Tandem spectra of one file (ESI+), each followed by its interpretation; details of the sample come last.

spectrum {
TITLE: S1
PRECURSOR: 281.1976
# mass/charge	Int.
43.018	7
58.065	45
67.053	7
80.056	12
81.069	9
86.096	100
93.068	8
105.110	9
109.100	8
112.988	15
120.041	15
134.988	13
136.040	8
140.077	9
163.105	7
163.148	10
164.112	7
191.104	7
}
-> Low-mass fragments fit 163.148 C12H19+, 86.096 C5H12N+, 58.065 C3H8N+, 43.018 C2H3O+. Commonly read as 86.096 (leucine or isoleucine immonium), though other structures fit.

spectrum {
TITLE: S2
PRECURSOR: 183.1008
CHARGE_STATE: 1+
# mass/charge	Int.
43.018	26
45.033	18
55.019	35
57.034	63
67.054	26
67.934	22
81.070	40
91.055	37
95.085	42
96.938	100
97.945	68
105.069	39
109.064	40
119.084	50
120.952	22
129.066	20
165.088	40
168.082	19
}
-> Ion C10H15O3+, likely [M+H]+ of C10H14O3; structure open.

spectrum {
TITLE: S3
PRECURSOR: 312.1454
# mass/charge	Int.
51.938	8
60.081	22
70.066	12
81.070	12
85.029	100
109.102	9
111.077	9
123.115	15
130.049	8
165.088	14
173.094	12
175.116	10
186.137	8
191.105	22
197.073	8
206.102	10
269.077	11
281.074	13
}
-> Low-mass fragments fit 109.102 C8H13+, 85.029 C4H5O2+, 81.070 C6H9+, 70.066 C4H8N+, 60.081 C3H10N+. Commonly read as 85.029 (the acylcarnitine marker), though other structures fit.

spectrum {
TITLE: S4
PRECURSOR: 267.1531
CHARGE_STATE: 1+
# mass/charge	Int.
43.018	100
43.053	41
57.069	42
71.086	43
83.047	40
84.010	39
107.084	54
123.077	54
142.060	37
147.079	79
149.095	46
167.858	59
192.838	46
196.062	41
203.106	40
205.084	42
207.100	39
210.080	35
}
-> Low-mass fragments fit 71.086 C5H11+, 57.069 C4H9+, 43.053 C3H7+, 43.018 C2H3O+.

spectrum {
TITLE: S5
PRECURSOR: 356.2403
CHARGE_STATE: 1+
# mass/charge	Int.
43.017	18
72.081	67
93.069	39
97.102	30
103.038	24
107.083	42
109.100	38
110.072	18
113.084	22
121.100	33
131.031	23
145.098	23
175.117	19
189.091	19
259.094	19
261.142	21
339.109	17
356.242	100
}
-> Low-mass fragments fit 103.038 C4H7O3+, 97.102 C7H13+, 72.081 C4H10N+, 43.017 C2H3O+.

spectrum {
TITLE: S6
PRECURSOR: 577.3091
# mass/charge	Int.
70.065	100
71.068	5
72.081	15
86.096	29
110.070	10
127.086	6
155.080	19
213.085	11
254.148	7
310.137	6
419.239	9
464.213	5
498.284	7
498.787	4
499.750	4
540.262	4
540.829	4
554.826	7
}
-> Low-mass fragments fit 86.096 C5H12N+, 72.081 C4H10N+, 70.065 C4H8N+. Commonly read as 86.096 (leucine or isoleucine immonium), 70.065 (proline immonium), though other structures fit.

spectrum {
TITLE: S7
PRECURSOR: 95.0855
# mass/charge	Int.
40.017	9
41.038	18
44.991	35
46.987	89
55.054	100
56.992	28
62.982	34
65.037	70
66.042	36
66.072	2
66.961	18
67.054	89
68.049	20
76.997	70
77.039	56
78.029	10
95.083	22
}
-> Ion formula probably C7H11+. Possibly formed in the source. Much of the strong signal is not assigned to this ion.

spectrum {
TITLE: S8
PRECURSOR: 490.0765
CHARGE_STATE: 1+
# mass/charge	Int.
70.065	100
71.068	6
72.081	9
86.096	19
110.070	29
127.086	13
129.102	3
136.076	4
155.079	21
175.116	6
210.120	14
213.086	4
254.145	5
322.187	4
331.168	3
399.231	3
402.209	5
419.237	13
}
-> Low-mass fragments fit 86.096 C5H12N+, 72.081 C4H10N+, 70.065 C4H8N+. Commonly read as 86.096 (leucine or isoleucine immonium), 70.065 (proline immonium), though other structures fit.

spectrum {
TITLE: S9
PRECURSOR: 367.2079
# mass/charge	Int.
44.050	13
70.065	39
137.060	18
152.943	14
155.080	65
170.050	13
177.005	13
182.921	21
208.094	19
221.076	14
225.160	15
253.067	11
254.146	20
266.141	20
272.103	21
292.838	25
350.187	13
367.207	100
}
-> Low-mass fragments fit 70.065 C4H8N+, 44.050 C2H6N+. Commonly read as 70.065 (proline immonium), though other structures fit.

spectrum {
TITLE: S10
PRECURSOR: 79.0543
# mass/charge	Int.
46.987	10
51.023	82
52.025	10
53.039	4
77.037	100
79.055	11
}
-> Composition C6H7+; not identified further.

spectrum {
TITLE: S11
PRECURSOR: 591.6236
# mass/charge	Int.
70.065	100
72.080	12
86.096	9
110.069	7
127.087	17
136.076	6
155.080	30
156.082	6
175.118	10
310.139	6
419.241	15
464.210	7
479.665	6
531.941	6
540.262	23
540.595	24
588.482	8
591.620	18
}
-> Low-mass fragments fit 86.096 C5H12N+, 72.080 C4H10N+, 70.065 C4H8N+. Commonly read as 70.065 (proline immonium), though other structures fit.

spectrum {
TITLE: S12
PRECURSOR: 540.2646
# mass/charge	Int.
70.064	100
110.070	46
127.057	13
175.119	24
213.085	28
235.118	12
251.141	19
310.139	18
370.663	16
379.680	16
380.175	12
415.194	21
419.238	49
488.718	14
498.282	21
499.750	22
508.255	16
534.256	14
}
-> Low-mass fragments fit 70.064 C4H8N+. Commonly read as 70.064 (proline immonium), though other structures fit.

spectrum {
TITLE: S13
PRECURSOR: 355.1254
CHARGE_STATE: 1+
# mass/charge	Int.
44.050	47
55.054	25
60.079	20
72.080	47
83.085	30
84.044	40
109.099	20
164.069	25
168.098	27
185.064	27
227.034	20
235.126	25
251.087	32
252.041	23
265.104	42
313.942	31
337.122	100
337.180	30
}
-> Low-mass fragments fit 84.044 C4H6NO+, 83.085 C6H11+, 72.080 C4H10N+, 55.054 C4H7+, 44.050 C2H6N+. Commonly read as 84.044 (glutamate or glutamine fragment), though other structures fit.

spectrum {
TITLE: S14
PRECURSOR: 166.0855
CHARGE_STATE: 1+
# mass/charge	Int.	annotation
42.033	7	C2H4N+
43.053	3
51.023	4
55.016	9
55.054	4	C4H7+
55.934	7
79.055	9	C6H7+
86.097	8
93.071	3
103.054	28	C8H7+
106.064	19
106.953	4
106.964	3
107.049	4	C7H7O+
107.072	17
120.080	100	C8H10N+
121.979	4
139.085	12
}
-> Tentatively Phenylalanine, NC(Cc1ccccc1)C(=O)O (C9H11NO2, [M+H]+). Estimated probability 0.57.
Candidates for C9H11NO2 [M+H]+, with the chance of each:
- 0.57 Phenylalanine, NC(Cc1ccccc1)C(=O)O
- 0.43 not listed

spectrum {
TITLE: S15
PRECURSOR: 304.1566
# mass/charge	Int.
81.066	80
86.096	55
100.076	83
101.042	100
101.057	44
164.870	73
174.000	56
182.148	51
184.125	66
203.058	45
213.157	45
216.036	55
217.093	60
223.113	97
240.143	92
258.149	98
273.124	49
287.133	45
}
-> Ion formula probably C14H26NO4S+.

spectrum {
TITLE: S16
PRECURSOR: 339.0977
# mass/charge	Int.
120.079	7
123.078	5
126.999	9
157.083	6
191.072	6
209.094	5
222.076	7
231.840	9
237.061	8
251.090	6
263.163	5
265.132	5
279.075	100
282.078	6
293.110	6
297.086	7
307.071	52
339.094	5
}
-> Losses from the precursor: CH4O to 307.071, C2H4O2 to 279.075.

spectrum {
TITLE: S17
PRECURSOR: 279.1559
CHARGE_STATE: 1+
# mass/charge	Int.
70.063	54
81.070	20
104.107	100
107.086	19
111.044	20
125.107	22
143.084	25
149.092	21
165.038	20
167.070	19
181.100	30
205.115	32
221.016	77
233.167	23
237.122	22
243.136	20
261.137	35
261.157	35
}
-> Losses from the precursor: 2 H2O to 243.136. Low-mass fragments fit 125.107 C7H13N2+, 107.086 C8H11+, 104.107 C5H14NO+, 81.070 C6H9+. Commonly read as 104.107 (choline), though other structures fit.

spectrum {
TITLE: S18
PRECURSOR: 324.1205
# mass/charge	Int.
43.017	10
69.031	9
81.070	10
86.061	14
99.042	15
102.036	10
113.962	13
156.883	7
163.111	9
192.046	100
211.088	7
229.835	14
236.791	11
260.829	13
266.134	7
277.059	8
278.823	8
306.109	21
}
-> Losses from the precursor: H2O to 306.109. Low-mass fragments fit 86.061 C4H8NO+, 81.070 C6H9+, 43.017 C2H3O+. Candidate ion formulas, none certain: C11H22N3O6S+ (69% of fragment height).

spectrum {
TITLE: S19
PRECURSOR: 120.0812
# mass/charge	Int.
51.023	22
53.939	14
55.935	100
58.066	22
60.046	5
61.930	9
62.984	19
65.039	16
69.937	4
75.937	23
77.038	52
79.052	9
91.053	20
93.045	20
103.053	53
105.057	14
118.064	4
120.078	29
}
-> Ion formula probably C8H10N+.

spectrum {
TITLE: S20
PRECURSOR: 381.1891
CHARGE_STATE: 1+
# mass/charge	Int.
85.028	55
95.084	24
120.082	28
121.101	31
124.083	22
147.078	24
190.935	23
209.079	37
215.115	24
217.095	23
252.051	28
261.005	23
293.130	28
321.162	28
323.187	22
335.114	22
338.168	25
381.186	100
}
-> Low-mass fragments fit 121.101 C9H13+, 120.082 C8H10N+, 85.028 C4H5O2+. Commonly read as 120.082 (phenylalanine immonium), though other structures fit.

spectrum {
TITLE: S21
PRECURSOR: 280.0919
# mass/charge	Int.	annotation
86.097	16	C5H12N+
100.109	10
104.106	73	C5H14NO+
121.063	14
121.096	11
150.026	8
161.094	16
184.060	10
187.059	10
192.843	10
199.001	11
208.955	7
216.140	14
219.003	7
219.172	18
221.019	100	C5H11NaO6P+
234.983	9
235.156	7
}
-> Tentatively Glycero-3-phosphocholine, C[N+](C)(C)CCOP(=O)([O-])OCC(O)CO (C8H20NO6P, [M+Na]+). Class: Glycerophospholipids. Estimated probability 0.62.
Candidates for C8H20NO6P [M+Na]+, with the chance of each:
- 0.62 Glycero-3-phosphocholine, C[N+](C)(C)CCOP(=O)([O-])OCC(O)CO
- 0.10 beta-glycerylphosphocholine, C[N+](C)(C)CCOP(=O)([O-])OC(CO)CO
- 0.28 not listed

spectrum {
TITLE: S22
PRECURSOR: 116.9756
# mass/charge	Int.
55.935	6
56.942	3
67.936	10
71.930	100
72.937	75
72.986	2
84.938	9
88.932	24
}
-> Reads as inorganic or metal-containing ion. Estimated probability 0.80.

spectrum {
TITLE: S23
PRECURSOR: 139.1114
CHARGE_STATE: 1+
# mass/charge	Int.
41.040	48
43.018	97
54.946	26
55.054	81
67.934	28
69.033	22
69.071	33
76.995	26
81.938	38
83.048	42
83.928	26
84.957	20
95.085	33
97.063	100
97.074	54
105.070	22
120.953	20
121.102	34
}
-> Composition C9H15O+; not identified further. Much of the strong signal is not assigned to this ion.

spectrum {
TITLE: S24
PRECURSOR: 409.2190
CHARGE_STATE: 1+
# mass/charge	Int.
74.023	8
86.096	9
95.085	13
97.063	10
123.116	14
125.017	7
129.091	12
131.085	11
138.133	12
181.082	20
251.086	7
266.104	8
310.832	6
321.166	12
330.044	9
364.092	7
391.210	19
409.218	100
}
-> Losses from the precursor: H2O to 391.210. Low-mass fragments fit 86.096 C5H12N+, 74.023 C2H4NO2+. Commonly read as 86.096 (leucine or isoleucine immonium), though other structures fit. Candidate ion formulas, none certain: C17H33N2O9+ (60% of fragment height).

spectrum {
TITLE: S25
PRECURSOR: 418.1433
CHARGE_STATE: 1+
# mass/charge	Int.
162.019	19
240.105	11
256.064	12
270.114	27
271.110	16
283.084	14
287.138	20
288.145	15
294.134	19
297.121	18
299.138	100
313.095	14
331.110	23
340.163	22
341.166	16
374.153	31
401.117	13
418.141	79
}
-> Losses from the precursor: NH3 to 401.117, CO2 to 374.153. Candidate ion formulas, none certain: C20H24N3O5S+ (88% of fragment height). Top candidate: [M+H]+ of C20H23N3O5S. Under C20H24N3O5S+: peaks explained: 401.117 C20H21N2O5S+, 374.153 C19H24N3O3S+, 340.163 C19H22N3O3+, 331.110 C17H19N2O3S+, 313.095 C20H13N2O2+, 299.138 C17H19N2O3+, 297.121 C17H17N2O3+, 294.134 C15H20NO5+, 287.138 C16H19N2O3+, 283.084 C19H11N2O+, 271.110 C12H19N2O3S+, 256.064 C11H14NO4S+, 240.105 C12H18NO2S+.

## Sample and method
Sample origin: Homo sapiens
Instrument: 6545 Q-TOF LC/MS
Study: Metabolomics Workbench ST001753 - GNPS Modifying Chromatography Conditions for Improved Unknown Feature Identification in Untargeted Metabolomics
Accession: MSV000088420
